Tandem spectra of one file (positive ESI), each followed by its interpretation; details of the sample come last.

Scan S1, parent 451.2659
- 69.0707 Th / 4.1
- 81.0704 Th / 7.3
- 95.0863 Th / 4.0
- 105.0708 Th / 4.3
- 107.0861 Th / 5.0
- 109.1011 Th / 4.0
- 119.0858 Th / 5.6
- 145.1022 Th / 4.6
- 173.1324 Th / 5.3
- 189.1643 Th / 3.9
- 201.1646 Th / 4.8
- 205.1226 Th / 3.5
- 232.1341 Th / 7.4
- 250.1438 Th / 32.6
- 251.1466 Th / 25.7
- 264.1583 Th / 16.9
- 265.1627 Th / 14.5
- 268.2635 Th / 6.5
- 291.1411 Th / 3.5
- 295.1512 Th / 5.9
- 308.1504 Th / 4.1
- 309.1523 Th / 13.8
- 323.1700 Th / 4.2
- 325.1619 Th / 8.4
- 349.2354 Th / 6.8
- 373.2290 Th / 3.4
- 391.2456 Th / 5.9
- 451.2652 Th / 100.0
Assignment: Best ion formula, uncertain: C23H40NaO7+. Another ion of the same compound would help confirm this. Retention time: 277 s.

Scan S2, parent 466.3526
- 95.0862 Th / 7.6 (C7H11+)
- 97.1018 Th / 5.5 (C7H13+)
- 109.1016 Th / 7.0 (C8H13+)
- 134.0600 Th / 8.3
- 143.0855 Th / 13.0 (C11H11+)
- 145.1013 Th / 15.3 (C11H13+)
- 169.1011 Th / 9.0 (C13H13+)
- 171.1169 Th / 7.2 (C13H15+)
- 178.0499 Th / 30.2 (C9H8NO3+)
- 183.1169 Th / 5.3 (C14H15+)
- 196.0604 Th / 67.5 (C9H10NO4+)
- 197.1330 Th / 5.4 (C15H17+)
- 225.1641 Th / 9.1 (C17H21+)
- 235.1694 Th / 5.3 (C15H23O2+)
- 251.1798 Th / 11.7 (C19H23+)
- 269.1902 Th / 6.7
- 287.1999 Th / 14.7
- 295.2048 Th / 10.0
- 313.2163 Th / 16.6
- 339.2328 Th / 6.9
- 348.2534 Th / 8.6 (C21H34NO3+ (C6H14O2 lost))
- 377.2840 Th / 27.1 (C27H37O+ (H11NO4 lost))
- 395.2946 Th / 88.0 (C27H39O2+ (H9NO3 lost))
- 413.3051 Th / 34.2 (C27H41O3+ (2 H2O + NH3 lost))
- 430.0661 Th / 5.6
- 431.3160 Th / 12.7 (C27H43O4+ (H2O + NH3 lost))
- 448.0759 Th / 11.1
- 448.3060 Th / 100.0
Assignment: Composition C27H48NO5+; not identified further. Likely class: Steroids and steroid derivatives. Estimated probability 0.95. Retention time: 280 s.

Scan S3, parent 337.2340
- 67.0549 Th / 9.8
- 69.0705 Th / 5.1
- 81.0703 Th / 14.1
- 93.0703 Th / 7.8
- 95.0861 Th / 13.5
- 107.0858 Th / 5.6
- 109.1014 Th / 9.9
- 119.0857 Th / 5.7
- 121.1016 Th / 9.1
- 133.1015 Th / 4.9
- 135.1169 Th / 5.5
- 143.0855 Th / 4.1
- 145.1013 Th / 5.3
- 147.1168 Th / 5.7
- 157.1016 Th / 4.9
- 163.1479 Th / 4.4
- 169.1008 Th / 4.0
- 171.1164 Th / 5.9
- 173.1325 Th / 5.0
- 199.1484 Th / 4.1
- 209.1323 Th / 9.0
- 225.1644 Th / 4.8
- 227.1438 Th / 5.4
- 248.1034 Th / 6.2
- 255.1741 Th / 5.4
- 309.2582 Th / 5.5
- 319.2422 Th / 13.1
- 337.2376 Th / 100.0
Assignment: Low-mass fragments fit 135.1169 C10H15+, 133.1015 C10H13+, 121.1016 C9H13+, 119.0857 C9H11+, 109.1014 C8H13+, 107.0858 C8H11+, 95.0861 C7H11+, 93.0703 C7H9+, 81.0703 C6H9+, 69.0705 C5H9+, 67.0549 C5H7+. Retention time: 288 s.

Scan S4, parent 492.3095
- 81.0705 Th / 21.7 (C6H9+)
- 93.0705 Th / 15.1 (C7H9+)
- 95.0860 Th / 21.4 (C7H11+)
- 107.0859 Th / 27.7 (C8H11+)
- 109.1016 Th / 19.3 (C8H13+)
- 119.0858 Th / 19.7 (C9H11+)
- 121.1014 Th / 23.5 (C9H13+)
- 133.1013 Th / 20.2 (C10H13+)
- 135.1169 Th / 28.2 (C10H15+)
- 136.0394 Th / 22.5 (C7H6NO2+)
- 147.1169 Th / 27.6 (C11H15+)
- 149.1326 Th / 24.8 (C11H17+)
- 154.0500 Th / 17.9 (C7H8NO3+)
- 159.1168 Th / 19.8 (C12H15+)
- 161.1325 Th / 24.7 (C12H17+)
- 175.1481 Th / 17.2 (C13H19+)
- 187.1483 Th / 15.1 (C14H19+)
- 196.0605 Th / 30.9 (C9H10NO4+)
- 201.1639 Th / 30.8 (C15H21+)
- 211.1482 Th / 17.7 (C16H19+)
- 215.1794 Th / 41.3 (C16H23+)
- 218.0810 Th / 24.4 (C12H12NO3+)
- 229.1590 Th / 18.8 (C16H21O+)
- 236.0917 Th / 55.3 (C12H14NO4+)
- 321.2574 Th / 42.5 (C24H33+ (C7H9NO4 lost))
- 339.2681 Th / 70.0 (C24H35O+ (C7H7NO3 lost))
- 474.3198 Th / 37.0
- 492.3107 Th / 100.0 (C31H42NO4+ (precursor))
Assignment: Ion C31H42NO4+, likely [M+H-2H2O]+ of C31H45NO6; structure open. Likely class: Steroids and steroid derivatives. Estimated probability 0.85. Retention time: 288 s.
Structure candidates for C31H45NO6 [M+H-2H2O]+, most likely first: CC(CCC(=O)Nc1ccc(O)c(C(=O)O)c1)C1CCC2C3CCC4CC(O)CCC4(C)C3CC(O)C12C (in silico): 0.12; CC(CCC(=O)Nc1ccc(O)c(C(=O)O)c1)C1CCC2C3C(O)CC4CC(O)CCC4(C)C3CCC12C: 0.05; none of these: 0.83

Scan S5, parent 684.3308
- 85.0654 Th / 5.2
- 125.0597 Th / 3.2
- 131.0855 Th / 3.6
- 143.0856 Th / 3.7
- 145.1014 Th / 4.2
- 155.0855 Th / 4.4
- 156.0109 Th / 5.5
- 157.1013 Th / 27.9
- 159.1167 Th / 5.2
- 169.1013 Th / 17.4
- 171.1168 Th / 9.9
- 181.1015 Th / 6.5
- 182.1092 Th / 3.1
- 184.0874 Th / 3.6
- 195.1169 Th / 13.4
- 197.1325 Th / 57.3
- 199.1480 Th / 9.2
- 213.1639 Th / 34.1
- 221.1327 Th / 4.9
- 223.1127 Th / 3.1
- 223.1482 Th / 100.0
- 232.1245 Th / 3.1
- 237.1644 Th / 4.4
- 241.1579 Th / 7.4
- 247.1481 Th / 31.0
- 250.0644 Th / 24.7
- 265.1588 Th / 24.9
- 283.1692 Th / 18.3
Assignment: Candidate ion formulas, none certain: C36H50N3O8S+ (97% of fragment height). Low-mass fragments fit 171.1168 C13H15+, 169.1013 C13H13+, 159.1167 C12H15+, 157.1013 C12H13+, 85.0654 C5H9O+. Retention time: 289 s.

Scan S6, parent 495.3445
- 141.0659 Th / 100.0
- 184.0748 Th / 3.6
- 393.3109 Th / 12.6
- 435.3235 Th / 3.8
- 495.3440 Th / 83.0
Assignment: Best ion formula, uncertain: C30H48NaO4+. Another ion of the same compound would help confirm this. Some main peaks are unassigned, so the spectrum may be mixed. Retention time: 294 s.

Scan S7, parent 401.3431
- 67.0549 Th / 22.0 (C5H7+)
- 81.0706 Th / 36.3 (C6H9+)
- 83.0861 Th / 12.0 (C6H11+)
- 93.0702 Th / 11.3 (C7H9+)
- 95.0859 Th / 44.6 (C7H11+)
- 107.0858 Th / 15.9 (C8H11+)
- 109.1014 Th / 36.5 (C8H13+)
- 115.0757 Th / 10.9 (C6H11O2+)
- 119.0855 Th / 12.5 (C9H11+)
- 121.1015 Th / 29.9 (C9H13+)
- 123.1170 Th / 14.2 (C9H15+)
- 133.1013 Th / 16.6 (C10H13+)
- 135.1170 Th / 22.4 (C10H15+)
- 145.1012 Th / 14.4 (C11H13+)
- 147.1169 Th / 32.5 (C11H15+)
- 149.1324 Th / 25.4 (C11H17+)
- 159.1168 Th / 11.4 (C12H15+)
- 161.1322 Th / 25.6 (C12H17+)
- 163.1484 Th / 16.3 (C12H19+)
- 175.1484 Th / 13.7 (C13H19+)
- 187.1483 Th / 10.7 (C14H19+)
- 201.1637 Th / 9.6 (C15H21+)
- 215.1795 Th / 20.2 (C16H23+ (C11H22O2 lost))
- 243.2107 Th / 11.2 (C18H27+ (C9H18O2 lost))
- 255.2114 Th / 15.5 (C19H27+ (C8H18O2 lost))
- 365.3194 Th / 13.7 (C27H41+ (2 H2O lost))
- 383.3308 Th / 21.4 (C27H43O+ (H2O lost))
- 401.3425 Th / 100.0 (C27H45O2+ (precursor))
Assignment: Best ion formula, uncertain: C27H45O2+. This scan alone may not settle the call. Estimated probability 0.68. Retention time: 296 s.

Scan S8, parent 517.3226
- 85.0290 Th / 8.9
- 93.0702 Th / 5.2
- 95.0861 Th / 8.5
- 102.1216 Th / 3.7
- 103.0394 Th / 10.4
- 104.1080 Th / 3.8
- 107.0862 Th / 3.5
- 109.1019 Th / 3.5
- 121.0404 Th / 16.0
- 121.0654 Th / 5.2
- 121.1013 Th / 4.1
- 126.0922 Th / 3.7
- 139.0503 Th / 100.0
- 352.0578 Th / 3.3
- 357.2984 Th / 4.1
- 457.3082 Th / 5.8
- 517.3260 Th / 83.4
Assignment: Low-mass fragments fit 139.0503 C6H7N2O2+, 121.0654 C8H9O+, 103.0394 C4H7O3+, 95.0861 C7H11+, 93.0702 C7H9+, 85.0290 C4H5O2+. Retention time: 300 s.

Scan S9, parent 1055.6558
- 81.0706 Th / 4.8 (C6H9+)
- 107.0858 Th / 4.9 (C8H11+)
- 119.0860 Th / 4.2 (C9H11+)
- 121.1016 Th / 6.4 (C9H13+)
- 135.1172 Th / 9.0 (C10H15+)
- 136.0395 Th / 4.0
- 147.1173 Th / 5.6 (C11H15+)
- 149.1324 Th / 5.4 (C11H17+)
- 154.0497 Th / 6.9 (C7H8NO3+)
- 159.1170 Th / 3.7
- 161.1326 Th / 6.1 (C12H17+)
- 175.1481 Th / 4.3 (C13H19+)
- 177.1273 Th / 3.4
- 201.1641 Th / 5.3 (C15H21+)
- 203.1442 Th / 3.8
- 211.1480 Th / 8.0 (C16H19+)
- 215.1798 Th / 9.4 (C16H23+)
- 218.0808 Th / 3.8
- 225.1641 Th / 4.8 (C17H21+)
- 229.1591 Th / 7.1 (C16H21O+)
- 229.1944 Th / 3.9
- 236.0918 Th / 11.4 (C12H14NO4+)
- 295.2429 Th / 4.6 (C22H31+)
- 321.2578 Th / 13.7 (C24H33+)
- 339.2686 Th / 25.0 (C24H35O+)
- 492.3112 Th / 100.0 (C31H42NO4+)
- 510.3216 Th / 19.0 (C31H44NO5+)
- 528.3336 Th / 6.0
Assignment: Best ion formula, uncertain: C62H91N2O12+. Likely class: Steroids and steroid derivatives. Estimated probability 0.86. Retention time: 301 s.
Structure candidates for C31H45NO6 [2M+H]+, most likely first: CC(CCC(=O)Nc1ccc(O)c(C(=O)O)c1)C1CCC2C3CCC4CC(O)CCC4(C)C3CC(O)C12C (in silico): 0.12; CC(CCC(=O)Nc1ccc(O)c(C(=O)O)c1)C1CCC2C3C(O)CC4CC(O)CCC4(C)C3CCC12C: 0.06; CC(CCC(=O)c1ccc(O)c(C(=O)O)c1N)C1CCC2C3C(O)CC4CC(O)CCC4(C)C3CCC12C: 0.04; none of these: 0.78

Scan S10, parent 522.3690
- 60.9651 Th / 2.0
- 141.0662 Th / 6.7 (C6H9N2O2+)
- 386.4148 Th / 2.5
- 404.3044 Th / 25.7 (C24H40N2O3+•)
- 404.3484 Th / 2.6
- 418.4720 Th / 3.0
- 458.8420 Th / 2.7
- 462.3481 Th / 65.8 (C30H44N3O+ (C2H4O2 lost))
- 464.3889 Th / 2.4
- 522.3688 Th / 100.0 (C32H48N3O3+ (precursor))
Assignment: Ion C32H48N3O3+, likely [M+H]+ of C32H47N3O3; structure open. Estimated probability 0.80. Retention time: 302 s.

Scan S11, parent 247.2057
- 55.0550 Th / 6.8 (C4H7+ (C13H20O lost))
- 67.0549 Th / 21.0 (C5H7+ (C12H20O lost))
- 79.0548 Th / 21.1 (C6H7+ (C11H20O lost))
- 81.0342 Th / 10.2 (C5H5O+ (C12H22 lost))
- 81.0706 Th / 38.2 (C6H9+ (C11H18O lost))
- 91.0549 Th / 18.4 (C7H7+ (C10H20O lost))
- 93.0704 Th / 28.0 (C7H9+ (C10H18O lost))
- 95.0860 Th / 28.5 (C7H11+ (C10H16O lost))
- 97.0654 Th / 9.4 (C6H9O+ (C11H18 lost))
- 105.0704 Th / 19.6 (C8H9+ (C9H18O lost))
- 107.0859 Th / 30.2 (C8H11+ (C9H16O lost))
- 109.1015 Th / 14.2 (C8H13+ (C9H14O lost))
- 119.0860 Th / 13.6 (C9H11+ (C8H16O lost))
- 121.1015 Th / 43.8 (C9H13+ (C8H14O lost))
- 123.0807 Th / 7.5 (C8H11O+ (C9H16 lost))
- 124.0872 Th / 100.0
- 131.0856 Th / 11.2 (C10H11+ (C7H16O lost))
- 133.1015 Th / 17.5 (C10H13+ (C7H14O lost))
- 135.1168 Th / 27.1 (C10H15+ (C7H12O lost))
- 145.1013 Th / 14.6 (C11H13+ (C6H14O lost))
- 147.1169 Th / 21.8 (C11H15+ (C6H12O lost))
- 149.1327 Th / 8.8 (C11H17+ (C6H10O lost))
- 159.1174 Th / 7.7 (C12H15+ (C5H12O lost))
- 173.1320 Th / 10.7 (C13H17+ (C4H10O lost))
- 187.1494 Th / 6.9 (C14H19+ (C3H8O lost))
- 201.1638 Th / 8.3 (C15H21+ (C2H6O lost))
- 229.1943 Th / 25.5
- 247.2058 Th / 97.1 (C17H27O+ (precursor))
Assignment: Composition C17H27O+; not identified further. Estimated probability 0.97. Retention time: 304 s.

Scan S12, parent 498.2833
- 57.0706 Th / 15.7 (C4H9+)
- 60.0450 Th / 7.3 (C2H6NO+)
- 69.0706 Th / 6.4 (C5H9+)
- 71.0862 Th / 12.4 (C5H11+)
- 81.0705 Th / 5.8 (C6H9+)
- 83.0861 Th / 5.7 (C6H11+)
- 85.1019 Th / 8.4 (C6H13+)
- 88.0398 Th / 57.7 (C3H6NO2+)
- 95.0859 Th / 8.8 (C7H11+)
- 98.9848 Th / 9.3 (H4O4P+)
- 106.0503 Th / 37.5 (C3H8NO3+)
- 109.1019 Th / 6.5 (C8H13+)
- 155.0108 Th / 26.4 (C3H8O5P+)
- 173.0207 Th / 6.2 (C3H10O6P+)
- 184.0738 Th / 9.0 (C5H15NO4P+)
- 185.0761 Th / 5.3
- 197.1674 Th / 3.9
- 313.2734 Th / 100.0 (C19H37O3+ (C3H8NO6P lost))
- 326.2684 Th / 8.8 (C19H36NO3+ (C3H9O6P lost))
- 393.2378 Th / 9.3
- 445.1053 Th / 4.0
- 480.2589 Th / 12.0
Assignment: A weak lead: LPS 16:0, C22H44NO9P, [M+H]+. Estimated probability 0.60. Retention time: 307 s.

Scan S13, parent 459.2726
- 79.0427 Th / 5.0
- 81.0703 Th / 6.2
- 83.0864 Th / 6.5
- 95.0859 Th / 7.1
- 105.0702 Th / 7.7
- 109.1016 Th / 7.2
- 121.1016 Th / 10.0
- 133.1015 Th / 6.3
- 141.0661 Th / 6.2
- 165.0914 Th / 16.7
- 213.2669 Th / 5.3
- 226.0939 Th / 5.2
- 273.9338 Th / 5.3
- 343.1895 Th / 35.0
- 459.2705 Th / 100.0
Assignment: Low-mass fragments fit 141.0661 C6H9N2O2+, 133.1015 C10H13+, 121.1016 C9H13+, 109.1016 C8H13+, 105.0702 C8H9+, 95.0859 C7H11+, 81.0703 C6H9+. Retention time: 308 s.

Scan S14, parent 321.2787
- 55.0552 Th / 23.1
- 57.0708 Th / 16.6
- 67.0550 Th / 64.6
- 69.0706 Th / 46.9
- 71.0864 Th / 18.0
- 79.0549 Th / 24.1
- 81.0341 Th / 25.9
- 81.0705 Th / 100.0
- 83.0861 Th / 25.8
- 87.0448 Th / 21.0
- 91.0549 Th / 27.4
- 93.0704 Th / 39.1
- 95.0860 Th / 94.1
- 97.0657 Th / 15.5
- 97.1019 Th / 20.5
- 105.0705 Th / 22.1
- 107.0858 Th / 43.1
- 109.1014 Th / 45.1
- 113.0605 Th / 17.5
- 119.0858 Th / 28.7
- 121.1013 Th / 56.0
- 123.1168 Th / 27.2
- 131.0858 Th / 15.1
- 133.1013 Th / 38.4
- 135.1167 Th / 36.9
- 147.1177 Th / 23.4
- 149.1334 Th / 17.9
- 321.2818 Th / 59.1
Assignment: Low-mass fragments fit 147.1177 C11H15+, 135.1167 C10H15+, 133.1013 C10H13+, 123.1168 C9H15+, 121.1013 C9H13+, 119.0858 C9H11+, 113.0605 C6H9O2+, 109.1014 C8H13+, 107.0858 C8H11+, 105.0705 C8H9+, 97.1019 C7H13+, 95.0860 C7H11+, 93.0704 C7H9+, 91.0549 C7H7+, 87.0448 C4H7O2+, 83.0861 C6H11+, 81.0705 C6H9+, 81.0341 C5H5O+, 79.0549 C6H7+, 69.0706 C5H9+. Often a marker: 91.0549 (benzyl or tropylium); isomers are possible. Retention time: 309 s.

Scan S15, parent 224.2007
- 57.0346 Th / 1.8
- 57.0707 Th / 11.5 (C4H9+ (C10H17NO lost))
- 67.0548 Th / 4.4 (C5H7+ (C9H19NO lost))
- 69.0342 Th / 2.3 (C4H5O+ (C10H21N lost))
- 69.0705 Th / 9.6 (C5H9+ (C9H17NO lost))
- 81.0341 Th / 2.1 (C5H5O+ (C9H21N lost))
- 81.0703 Th / 6.1 (C6H9+ (C8H17NO lost))
- 83.0495 Th / 2.3 (C5H7O+ (C9H19N lost))
- 83.0860 Th / 4.1 (C6H11+ (C8H15NO lost))
- 93.0702 Th / 2.7 (C7H9+ (C7H17NO lost))
- 95.0496 Th / 5.8 (C6H7O+ (C8H19N lost))
- 98.0604 Th / 2.6 (C5H8NO+ (C9H18 lost))
- 109.1014 Th / 4.0 (C8H13+ (C6H13NO lost))
- 123.1168 Th / 5.6 (C9H15+ (C5H11NO lost))
- 131.0823 Th / 1.8
- 133.1013 Th / 2.1
- 151.1116 Th / 9.1 (C10H15O+ (C4H11N lost))
- 153.9590 Th / 2.6
- 154.1221 Th / 3.0 (C9H16NO+ (C5H10 lost))
- 155.9745 Th / 9.7
- 168.1376 Th / 10.4 (C10H18NO+ (C4H8 lost))
- 177.9563 Th / 3.0
- 200.9720 Th / 6.5
- 206.0808 Th / 3.1
- 224.2007 Th / 100.0 (C14H26NO+ (precursor))
Assignment: Likely the lipid FA 10:2 amide of isobutylamine (C14H25NO, [M+H]+). Estimated probability 0.75. Retention time: 310 s.

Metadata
Organism or sample type: Homo sapiens
MS platform: Q Exactive
Run details: treatment: anti-inflammatory diet; clinical group: rheumatoid arthritis; method: C18 reverse phase, ESI positive, Q Exactive; material: feces; extract: methanol-water (1:1); time: visit T3
Study: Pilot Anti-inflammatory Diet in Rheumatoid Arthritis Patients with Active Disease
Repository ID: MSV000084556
